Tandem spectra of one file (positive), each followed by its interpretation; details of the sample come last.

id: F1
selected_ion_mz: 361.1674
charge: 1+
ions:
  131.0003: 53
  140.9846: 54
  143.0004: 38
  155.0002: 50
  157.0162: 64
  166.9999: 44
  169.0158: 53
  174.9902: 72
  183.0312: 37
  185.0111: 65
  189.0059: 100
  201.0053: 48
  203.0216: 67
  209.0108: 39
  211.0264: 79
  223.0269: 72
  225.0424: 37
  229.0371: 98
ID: Reads as metal adduct ion. Estimated probability 0.87. Retention 7.8 min.

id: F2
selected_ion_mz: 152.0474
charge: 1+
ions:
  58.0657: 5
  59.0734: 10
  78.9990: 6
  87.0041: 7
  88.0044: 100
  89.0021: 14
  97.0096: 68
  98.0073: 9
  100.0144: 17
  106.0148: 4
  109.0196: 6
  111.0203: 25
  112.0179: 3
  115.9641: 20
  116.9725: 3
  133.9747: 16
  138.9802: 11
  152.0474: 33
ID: Best ion formula, uncertain: C6H11KNO+. Another ion of the same compound would help confirm this. Much of the strong signal is not assigned to this ion. Retention 7.7 min.

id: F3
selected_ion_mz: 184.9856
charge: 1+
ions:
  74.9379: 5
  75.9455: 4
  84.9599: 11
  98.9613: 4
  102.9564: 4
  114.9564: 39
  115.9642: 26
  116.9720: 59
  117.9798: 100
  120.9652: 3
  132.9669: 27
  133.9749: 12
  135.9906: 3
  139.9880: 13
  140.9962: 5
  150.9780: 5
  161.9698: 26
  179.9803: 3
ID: Reads as inorganic or metal-containing ion. Estimated probability 0.80. Retention 7.8 min.

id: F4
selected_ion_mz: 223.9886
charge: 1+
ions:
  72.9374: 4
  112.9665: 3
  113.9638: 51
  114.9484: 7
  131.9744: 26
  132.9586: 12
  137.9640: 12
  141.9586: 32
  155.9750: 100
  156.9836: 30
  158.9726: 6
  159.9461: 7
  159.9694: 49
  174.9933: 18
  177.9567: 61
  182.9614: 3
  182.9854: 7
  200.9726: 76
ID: Reads as inorganic or metal-containing ion. Estimated probability 0.80. Retention 7.7 min.

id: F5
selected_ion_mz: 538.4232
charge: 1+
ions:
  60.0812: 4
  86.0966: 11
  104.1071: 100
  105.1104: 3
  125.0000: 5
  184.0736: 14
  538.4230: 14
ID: C28H61NO6P+; most likely C28H60NO6P as [M+H]+. No structure assigned. Estimated probability 0.88. Retention 7.8 min.
Peak assignments: 86.0966 = C5H12N+; 104.1071 = C5H14NO+; 125.0000 = C2H6O4P+; 184.0736 = C5H15NO4P+; 538.4230 = C28H61NO6P+ precursor

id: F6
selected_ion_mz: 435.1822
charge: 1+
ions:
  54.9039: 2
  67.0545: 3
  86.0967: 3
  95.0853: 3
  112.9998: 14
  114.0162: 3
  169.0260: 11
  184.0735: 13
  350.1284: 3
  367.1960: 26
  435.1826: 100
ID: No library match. Formula: undetermined. Low-mass fragments fit 95.0853 C7H11+, 86.0967 C5H12N+, 67.0545 C5H7+. Retention 7.7 min.

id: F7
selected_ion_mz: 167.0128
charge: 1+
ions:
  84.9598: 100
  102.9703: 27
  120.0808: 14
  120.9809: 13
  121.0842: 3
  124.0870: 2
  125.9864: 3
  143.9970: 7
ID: Probably not a sample metabolite as such: calcium adduct ion, CaC5H7N2O2+. Estimated probability 0.86. Retention 7.8 min.

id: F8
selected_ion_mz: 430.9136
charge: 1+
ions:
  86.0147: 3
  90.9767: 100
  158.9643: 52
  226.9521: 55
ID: Probably not a sample metabolite as such: salt cluster ion, C6H6O12Na7+. Estimated probability 0.84. Retention 7.8 min.
